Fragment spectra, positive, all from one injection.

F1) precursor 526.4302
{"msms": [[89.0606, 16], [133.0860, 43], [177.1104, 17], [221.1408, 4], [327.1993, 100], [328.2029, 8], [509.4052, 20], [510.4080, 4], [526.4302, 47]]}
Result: C27H60NO8+; most likely C27H56O8 as [M+NH4]+. No structure assigned. tR 564 s.
Peak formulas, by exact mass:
m/z 526.4302 C27H60NO8+ (precursor)
m/z 509.4052 C27H57O8+
m/z 327.1993 C14H31O8+

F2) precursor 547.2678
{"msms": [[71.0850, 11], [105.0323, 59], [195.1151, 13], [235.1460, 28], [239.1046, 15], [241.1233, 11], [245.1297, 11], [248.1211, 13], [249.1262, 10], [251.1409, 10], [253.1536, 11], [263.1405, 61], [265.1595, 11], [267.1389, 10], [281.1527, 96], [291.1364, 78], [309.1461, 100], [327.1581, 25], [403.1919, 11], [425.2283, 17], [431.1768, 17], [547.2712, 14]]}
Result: Best ion formula, uncertain: C33H39O7+. tR 565 s.
Peak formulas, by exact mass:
m/z 547.2712 C33H39O7+ (precursor)
m/z 403.1919 C26H27O4+
m/z 327.1581 C20H23O4+
m/z 309.1461 C20H21O3+
m/z 291.1364 C20H19O2+
m/z 281.1527 C19H21O2+
m/z 267.1389 C18H19O2+
m/z 265.1595 C19H21O+
m/z 249.1262 C18H17O+
m/z 248.1211 C18H16O+•
m/z 241.1233 C16H17O2+
m/z 105.0323 C7H5O+
m/z 71.0850 C5H11+

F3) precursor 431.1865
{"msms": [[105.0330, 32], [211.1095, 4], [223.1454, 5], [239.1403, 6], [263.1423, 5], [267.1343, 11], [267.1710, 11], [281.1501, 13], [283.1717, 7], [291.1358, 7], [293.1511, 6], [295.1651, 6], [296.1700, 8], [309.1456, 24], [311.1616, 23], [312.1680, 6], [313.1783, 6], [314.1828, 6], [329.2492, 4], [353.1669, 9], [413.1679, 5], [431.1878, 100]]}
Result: Best ion formula, uncertain: C27H27O5+. This ion alone may not settle the call. tR 567 s.

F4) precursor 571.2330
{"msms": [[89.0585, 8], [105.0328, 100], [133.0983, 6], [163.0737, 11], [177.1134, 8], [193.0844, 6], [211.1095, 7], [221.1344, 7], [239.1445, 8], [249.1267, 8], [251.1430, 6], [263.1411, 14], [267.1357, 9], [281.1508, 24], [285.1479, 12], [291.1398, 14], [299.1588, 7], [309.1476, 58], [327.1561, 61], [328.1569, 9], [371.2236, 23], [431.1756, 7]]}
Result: Best ion formula, uncertain: C34H35O8+. tR 570 s.
Peak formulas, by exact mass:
m/z 309.1476 C20H21O3+
m/z 291.1398 C20H19O2+
m/z 285.1479 C18H21O3+
m/z 263.1411 C19H19O+
m/z 251.1430 C18H19O+
m/z 249.1267 C18H17O+
m/z 239.1445 C17H19O+
m/z 193.0844 C11H13O3+
m/z 105.0328 C7H5O+

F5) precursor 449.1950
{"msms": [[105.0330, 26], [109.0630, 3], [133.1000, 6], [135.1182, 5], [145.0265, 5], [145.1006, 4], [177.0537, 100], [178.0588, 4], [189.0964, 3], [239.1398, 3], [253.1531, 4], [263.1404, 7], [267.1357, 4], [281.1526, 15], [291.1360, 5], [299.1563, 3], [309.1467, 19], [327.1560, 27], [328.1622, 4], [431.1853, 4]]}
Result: C27H29O6+; most likely C27H28O6 as [M+H]+. No structure assigned. tR 570 s.
Peak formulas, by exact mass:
m/z 431.1853 C27H27O5+
m/z 309.1467 C20H21O3+
m/z 291.1360 C20H19O2+
m/z 281.1526 C19H21O2+
m/z 177.0537 C10H9O3+
m/z 133.1000 C10H13+
m/z 105.0330 C7H5O+

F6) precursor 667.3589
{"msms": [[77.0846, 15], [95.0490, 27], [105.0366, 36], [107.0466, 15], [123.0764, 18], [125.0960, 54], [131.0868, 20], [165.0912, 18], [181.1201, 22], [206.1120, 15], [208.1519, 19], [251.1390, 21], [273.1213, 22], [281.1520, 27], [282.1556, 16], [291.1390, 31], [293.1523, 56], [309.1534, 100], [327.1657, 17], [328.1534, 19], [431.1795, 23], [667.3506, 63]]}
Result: Low-mass fragments fit 131.0868 C10H11+. tR 576 s.

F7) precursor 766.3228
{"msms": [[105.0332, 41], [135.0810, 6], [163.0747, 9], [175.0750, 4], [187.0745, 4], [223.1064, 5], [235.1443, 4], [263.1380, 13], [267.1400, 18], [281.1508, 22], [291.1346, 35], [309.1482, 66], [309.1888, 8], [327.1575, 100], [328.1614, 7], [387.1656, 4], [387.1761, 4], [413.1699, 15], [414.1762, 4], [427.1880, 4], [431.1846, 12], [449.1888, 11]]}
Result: Best ion formula, uncertain: C37H52NO16+. tR 576 s.
Peak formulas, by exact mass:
m/z 413.1699 C19H27NO9+•
m/z 327.1575 C20H23O4+
m/z 309.1888 C14H29O7+
m/z 309.1482 C20H21O3+
m/z 267.1400 C18H19O2+
m/z 175.0750 C11H11O2+
m/z 163.0747 C10H11O2+
m/z 135.0810 C9H11O+
m/z 105.0332 C7H5O+

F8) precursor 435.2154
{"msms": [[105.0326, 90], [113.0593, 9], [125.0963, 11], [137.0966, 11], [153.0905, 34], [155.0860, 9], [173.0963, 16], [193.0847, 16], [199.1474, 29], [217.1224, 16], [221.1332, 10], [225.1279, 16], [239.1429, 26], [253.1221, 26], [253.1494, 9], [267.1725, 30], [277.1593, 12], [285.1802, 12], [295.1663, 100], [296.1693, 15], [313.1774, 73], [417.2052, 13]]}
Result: Ion formula C27H31O5+; adduct and structure open. tR 577 s.
Peak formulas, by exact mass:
m/z 417.2052 C27H29O4+
m/z 313.1774 C20H25O3+
m/z 277.1593 C20H21O+
m/z 267.1725 C19H23O+
m/z 253.1221 C17H17O2+
m/z 239.1429 C17H19O+
m/z 225.1279 C16H17O+
m/z 221.1332 C17H17+
m/z 217.1224 C14H17O2+
m/z 199.1474 C15H19+
m/z 193.0847 C11H13O3+
m/z 173.0963 C12H13O+
m/z 155.0860 C12H11+
m/z 153.0905 C9H13O2+
m/z 137.0966 C9H13O+
m/z 125.0963 C8H13O+
m/z 113.0593 C6H9O2+
m/z 105.0326 C7H5O+

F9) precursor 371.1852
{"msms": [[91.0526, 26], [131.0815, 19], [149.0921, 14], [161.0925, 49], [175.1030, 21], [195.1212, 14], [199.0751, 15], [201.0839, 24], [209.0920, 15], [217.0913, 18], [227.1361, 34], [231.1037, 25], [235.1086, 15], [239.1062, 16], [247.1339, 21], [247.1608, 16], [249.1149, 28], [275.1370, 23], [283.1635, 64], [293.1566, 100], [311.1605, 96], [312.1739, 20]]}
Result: Ion formula C22H27O5+; adduct and structure open. May be an in-source fragment. Some main peaks are unassigned, so the spectrum may be mixed. tR 581 s.

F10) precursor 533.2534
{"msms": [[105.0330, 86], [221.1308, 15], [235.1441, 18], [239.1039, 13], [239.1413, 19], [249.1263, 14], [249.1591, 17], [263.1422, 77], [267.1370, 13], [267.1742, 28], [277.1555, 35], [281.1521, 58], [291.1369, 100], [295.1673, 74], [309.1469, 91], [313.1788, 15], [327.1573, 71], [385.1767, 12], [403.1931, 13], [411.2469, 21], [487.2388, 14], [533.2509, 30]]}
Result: Best ion formula, uncertain: C32H37O7+. tR 585 s.
Peak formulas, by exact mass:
m/z 533.2509 C32H37O7+ (precursor)
m/z 403.1931 C26H27O4+
m/z 327.1573 C20H23O4+
m/z 313.1788 C20H25O3+
m/z 309.1469 C20H21O3+
m/z 295.1673 C20H23O2+
m/z 291.1369 C20H19O2+
m/z 281.1521 C19H21O2+
m/z 267.1742 C19H23O+
m/z 267.1370 C18H19O2+
m/z 263.1422 C19H19O+
m/z 249.1263 C18H17O+
m/z 239.1413 C17H19O+
m/z 221.1308 C17H17+
m/z 105.0330 C7H5O+

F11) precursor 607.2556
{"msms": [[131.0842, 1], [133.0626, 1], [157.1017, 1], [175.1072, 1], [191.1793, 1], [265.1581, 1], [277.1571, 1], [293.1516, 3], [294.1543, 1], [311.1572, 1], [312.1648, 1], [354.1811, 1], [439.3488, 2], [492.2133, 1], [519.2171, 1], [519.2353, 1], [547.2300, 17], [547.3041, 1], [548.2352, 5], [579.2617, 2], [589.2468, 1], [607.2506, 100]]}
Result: Best ion formula, uncertain: C35H35N4O6+. This scan alone may not settle the call. tR 588 s.
Peak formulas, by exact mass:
m/z 607.2506 C35H35N4O6+ (precursor)
m/z 589.2468 C35H33N4O5+
m/z 579.2617 C34H35N4O5+
m/z 547.2300 C33H31N4O4+
m/z 265.1581 C19H21O+
m/z 191.1793 C14H23+
m/z 175.1072 C7H15N2O3+
m/z 157.1017 C12H13+

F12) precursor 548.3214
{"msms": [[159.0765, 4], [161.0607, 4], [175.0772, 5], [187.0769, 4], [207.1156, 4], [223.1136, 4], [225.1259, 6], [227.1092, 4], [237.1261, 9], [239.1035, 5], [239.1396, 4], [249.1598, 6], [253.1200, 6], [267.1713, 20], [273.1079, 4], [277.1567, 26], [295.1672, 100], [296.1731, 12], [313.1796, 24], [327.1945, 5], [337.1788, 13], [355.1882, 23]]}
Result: C30H46NO8+; most likely C30H42O8 as [M+NH4]+. No structure assigned. Likely class: Prenol lipids. tR 589 s.
Peak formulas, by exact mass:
m/z 355.1882 C22H27O4+
m/z 327.1945 C21H27O3+
m/z 313.1796 C20H25O3+
m/z 295.1672 C20H23O2+
m/z 277.1567 C20H21O+
m/z 237.1261 C17H17O+
m/z 225.1259 C16H17O+
m/z 207.1156 C16H15+
m/z 161.0607 C10H9O2+

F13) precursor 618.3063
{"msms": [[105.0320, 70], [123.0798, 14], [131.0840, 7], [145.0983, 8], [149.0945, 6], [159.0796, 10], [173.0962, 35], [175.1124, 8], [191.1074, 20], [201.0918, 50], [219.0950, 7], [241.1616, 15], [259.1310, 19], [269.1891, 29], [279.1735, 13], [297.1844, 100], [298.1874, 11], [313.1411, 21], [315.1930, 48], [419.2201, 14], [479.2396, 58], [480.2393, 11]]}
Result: Tentatively CC(=O)OC12CC(C)C(OC(=O)c3ccccc3)C1C=C(C)C(OC(=O)c1ccccc1)CC(=O)C(C)(C)C=CC(C)C2=O or a related isomer (C36H40O8, [M+NH4]+). Likely class: Prenol lipids. tR 591 s.
Peak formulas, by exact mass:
m/z 480.2393 C28H34NO6+
m/z 479.2396 C29H35O6+
m/z 419.2201 C27H31O4+
m/z 315.1930 C20H27O3+
m/z 313.1411 C19H21O4+
m/z 297.1844 C20H25O2+
m/z 279.1735 C20H23O+
m/z 269.1891 C19H25O+
m/z 259.1310 C16H19O3+
m/z 201.0918 C13H13O2+
m/z 191.1074 C12H15O2+
m/z 175.1124 C12H15O+
m/z 173.0962 C12H13O+
m/z 159.0796 C11H11O+
m/z 123.0798 C8H11O+
Chance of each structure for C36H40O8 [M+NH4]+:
CC(=O)OC12CC(C)C(OC(=O)c3ccccc3)C1C=C(C)C(OC(=O)c1ccccc1)CC(=O)C(C)(C)C=CC(C)C2=O, p=49%
something else, p=51%

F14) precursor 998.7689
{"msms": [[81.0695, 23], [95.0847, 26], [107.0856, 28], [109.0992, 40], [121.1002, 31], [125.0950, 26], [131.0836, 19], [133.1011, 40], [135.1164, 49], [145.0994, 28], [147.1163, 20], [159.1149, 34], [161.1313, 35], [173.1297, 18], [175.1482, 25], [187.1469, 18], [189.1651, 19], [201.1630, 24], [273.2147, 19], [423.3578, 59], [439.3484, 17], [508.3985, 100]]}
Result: Low-mass fragments fit 135.1164 C10H15+, 133.1011 C10H13+, 107.0856 C8H11+, 81.0695 C6H9+. tR 593 s.

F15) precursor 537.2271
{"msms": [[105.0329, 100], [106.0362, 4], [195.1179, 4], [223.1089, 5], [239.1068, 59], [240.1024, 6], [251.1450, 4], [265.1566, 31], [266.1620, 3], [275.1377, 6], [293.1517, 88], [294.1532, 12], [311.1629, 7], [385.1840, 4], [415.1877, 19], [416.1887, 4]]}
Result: Best ion formula, uncertain: C34H33O6+. tR 598 s.
Peak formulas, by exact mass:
m/z 415.1877 C27H27O4+
m/z 311.1629 C20H23O3+
m/z 293.1517 C20H21O2+
m/z 265.1566 C19H21O+
m/z 239.1068 C16H15O2+
m/z 105.0329 C7H5O+

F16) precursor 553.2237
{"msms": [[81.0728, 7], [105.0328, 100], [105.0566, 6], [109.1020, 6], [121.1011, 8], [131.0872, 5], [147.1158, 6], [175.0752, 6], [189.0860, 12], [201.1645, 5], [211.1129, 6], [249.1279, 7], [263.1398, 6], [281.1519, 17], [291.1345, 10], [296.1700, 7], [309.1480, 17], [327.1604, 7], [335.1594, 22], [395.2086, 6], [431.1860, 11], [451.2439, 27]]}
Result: Low-mass fragments fit 121.1011 C9H13+, 109.1020 C8H13+. Ranked ion formulas (unconfirmed): C22H37N2O14+, score 0.10. tR 600 s.

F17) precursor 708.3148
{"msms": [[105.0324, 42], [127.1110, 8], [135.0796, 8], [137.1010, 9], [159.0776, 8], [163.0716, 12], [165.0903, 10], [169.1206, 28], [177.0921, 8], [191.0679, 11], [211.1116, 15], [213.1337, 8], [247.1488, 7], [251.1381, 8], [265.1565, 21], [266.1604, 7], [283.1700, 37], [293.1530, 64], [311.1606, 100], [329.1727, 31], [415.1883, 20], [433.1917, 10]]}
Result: C42H46NO9+; most likely C42H42O9 as [M+NH4]+. No structure assigned. Likely class: Prenol lipids. tR 605 s.
Peak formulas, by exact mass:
m/z 433.1917 C26H27NO5+•
m/z 415.1883 C27H27O4+
m/z 329.1727 C20H25O4+
m/z 293.1530 C20H21O2+
m/z 283.1700 C19H23O2+
m/z 247.1488 C19H19+
m/z 211.1116 C15H15O+
m/z 177.0921 C11H13O2+
m/z 165.0903 C10H13O2+
m/z 135.0796 C9H11O+
m/z 127.1110 C8H15O+
m/z 105.0324 C7H5O+

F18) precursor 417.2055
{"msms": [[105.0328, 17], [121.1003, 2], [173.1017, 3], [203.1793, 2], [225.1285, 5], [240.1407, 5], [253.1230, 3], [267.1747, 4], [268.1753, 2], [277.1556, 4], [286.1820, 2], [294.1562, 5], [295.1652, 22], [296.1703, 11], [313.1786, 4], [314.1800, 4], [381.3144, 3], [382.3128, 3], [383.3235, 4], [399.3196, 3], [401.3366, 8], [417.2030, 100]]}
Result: Best ion formula, uncertain: C25H30NaO4+. This ion alone may not settle the call. tR 606 s.
Peak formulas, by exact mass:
m/z 417.2030 C25H30NaO4+ (precursor)
m/z 295.1652 C18H24NaO2+
m/z 277.1556 C18H22NaO+
m/z 267.1747 C19H23O+
m/z 253.1230 C17H17O2+
m/z 225.1285 C16H17O+
m/z 203.1793 C15H23+
m/z 121.1003 C9H13+
m/z 105.0328 C7H5O+

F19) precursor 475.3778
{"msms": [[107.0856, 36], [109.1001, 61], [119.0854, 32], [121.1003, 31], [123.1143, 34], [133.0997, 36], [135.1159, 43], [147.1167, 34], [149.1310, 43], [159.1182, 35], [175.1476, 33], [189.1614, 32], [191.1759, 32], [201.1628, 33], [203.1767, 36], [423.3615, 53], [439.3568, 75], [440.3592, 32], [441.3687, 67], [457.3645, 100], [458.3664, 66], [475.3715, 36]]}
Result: Ion formula C30H51O4+; adduct and structure open. tR 611 s.

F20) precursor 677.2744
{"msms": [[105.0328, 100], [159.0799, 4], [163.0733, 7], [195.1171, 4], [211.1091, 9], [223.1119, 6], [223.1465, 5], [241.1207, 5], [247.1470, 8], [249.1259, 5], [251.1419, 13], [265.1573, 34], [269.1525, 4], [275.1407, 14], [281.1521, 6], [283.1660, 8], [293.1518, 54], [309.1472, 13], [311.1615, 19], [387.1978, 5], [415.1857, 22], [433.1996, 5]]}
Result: Best ion formula, uncertain: C41H41O9+. Likely class: Prenol lipids. tR 619 s.
Peak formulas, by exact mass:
m/z 433.1996 C27H29O5+
m/z 387.1978 C26H27O3+
m/z 309.1472 C20H21O3+
m/z 293.1518 C20H21O2+
m/z 281.1521 C19H21O2+
m/z 269.1525 C18H21O2+
m/z 265.1573 C19H21O+
m/z 251.1419 C18H19O+
m/z 249.1259 C18H17O+
m/z 247.1470 C19H19+
m/z 241.1207 C16H17O2+
m/z 223.1465 C17H19+
m/z 223.1119 C16H15O+
m/z 195.1171 C15H15+
m/z 159.0799 C11H11O+
m/z 105.0328 C7H5O+
Chance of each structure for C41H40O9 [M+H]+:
CC1=CC2C(O)(CC(COC(=O)c3ccccc3)=CC3C4C(C)(C)C4(OC(=O)c4ccccc4)C(OC(=O)c4ccccc4)C(C)C32O)C1=O, p=38%
CC1=CC2C(=O)C3(C=C(C)C(OC(=O)c4ccccc4)C3(O)C1O)C(C)CC1(OC(=O)c3ccccc3)C2C1(C)COC(=O)c1ccccc1, p=5%
something else, p=57%

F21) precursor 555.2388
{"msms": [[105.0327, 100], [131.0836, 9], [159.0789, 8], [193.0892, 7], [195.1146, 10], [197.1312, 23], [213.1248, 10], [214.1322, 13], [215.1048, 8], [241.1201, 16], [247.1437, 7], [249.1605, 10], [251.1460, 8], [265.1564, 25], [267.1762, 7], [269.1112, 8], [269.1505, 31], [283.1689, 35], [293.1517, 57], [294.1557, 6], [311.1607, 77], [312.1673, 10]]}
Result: Ranked ion formulas (unconfirmed): C25H40NaO12+, score 0.11. tR 621 s.

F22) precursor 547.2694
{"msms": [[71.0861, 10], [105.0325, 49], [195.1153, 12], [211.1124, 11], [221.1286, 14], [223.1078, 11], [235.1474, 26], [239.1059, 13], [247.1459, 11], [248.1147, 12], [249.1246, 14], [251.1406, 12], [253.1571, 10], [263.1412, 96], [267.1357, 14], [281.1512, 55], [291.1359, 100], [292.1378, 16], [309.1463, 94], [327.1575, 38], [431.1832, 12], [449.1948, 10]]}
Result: Best ion formula, uncertain: C33H39O7+. tR 621 s.
Peak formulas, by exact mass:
m/z 449.1948 C27H29O6+
m/z 431.1832 C27H27O5+
m/z 327.1575 C20H23O4+
m/z 309.1463 C20H21O3+
m/z 291.1359 C20H19O2+
m/z 263.1412 C19H19O+
m/z 253.1571 C18H21O+
m/z 239.1059 C16H15O2+
m/z 235.1474 C18H19+
m/z 211.1124 C15H15O+
m/z 195.1153 C15H15+
m/z 105.0325 C7H5O+
m/z 71.0861 C5H11+

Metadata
Organism: Euphorbia cyparissias
Instrument: Maxis II q-TOF
Preparation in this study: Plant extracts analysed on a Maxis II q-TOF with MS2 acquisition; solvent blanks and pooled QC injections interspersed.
Dataset: Various plant parts
